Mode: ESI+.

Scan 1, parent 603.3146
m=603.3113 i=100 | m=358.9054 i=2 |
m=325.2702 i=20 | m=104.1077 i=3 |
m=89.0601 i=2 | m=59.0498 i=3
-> By mass alone: 104.1077 C5H14NO+, 89.0601 C4H9O2+, 59.0498 C3H7O+. Often a marker: 104.1077 (choline); isomers are possible. RT = 28.7 min

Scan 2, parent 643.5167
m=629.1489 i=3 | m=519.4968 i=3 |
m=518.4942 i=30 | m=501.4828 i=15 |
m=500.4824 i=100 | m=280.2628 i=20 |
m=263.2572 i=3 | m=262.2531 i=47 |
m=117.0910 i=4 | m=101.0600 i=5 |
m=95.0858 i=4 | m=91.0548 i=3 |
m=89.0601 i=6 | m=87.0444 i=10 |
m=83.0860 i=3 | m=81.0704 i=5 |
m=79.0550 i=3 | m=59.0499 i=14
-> [M+H]+ of C36H71N2O5P; a weak lead is CCCCCCCCCC=CCCC=CC(O)C(COP(=O)(O)CCN)NC(=O)CCCCCCCCCCCCCCC or something close to it. Class: Sphingolipids. Confidence 0.52. RT = 28.7 min.
Assigned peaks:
  59.0499 C3H7O+
  81.0704 C6H9+
  87.0444 C4H7O2+
  101.0600 C5H9O2+
  262.2531 C18H32N+
  500.4824 C34H62NO+
  518.4942 C34H64NO2+
Structure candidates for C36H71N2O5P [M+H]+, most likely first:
  CCCCCCCCCC=CCCC=CC(O)C(COP(=O)(O)CCN)NC(=O)CCCCCCCCCCCCCCC, p=0.37
  none of these, p=0.63

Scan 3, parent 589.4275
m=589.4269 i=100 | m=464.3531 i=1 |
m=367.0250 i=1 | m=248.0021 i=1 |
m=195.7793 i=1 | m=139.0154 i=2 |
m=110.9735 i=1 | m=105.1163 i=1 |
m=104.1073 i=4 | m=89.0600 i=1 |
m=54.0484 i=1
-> By mass alone: 104.1073 C5H14NO+, 89.0600 C4H9O2+. Often a marker: 104.1073 (choline), 89.0600 (polyethylene glycol unit); isomers are possible. RT = 28.7 min

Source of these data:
Source: Bathymodiolus brooksi
Instrument: Q Exactive
Preparation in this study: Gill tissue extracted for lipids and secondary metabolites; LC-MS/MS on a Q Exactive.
Sample metadata: material: gill tissue
Project: Bathymodiolus comp
MassIVE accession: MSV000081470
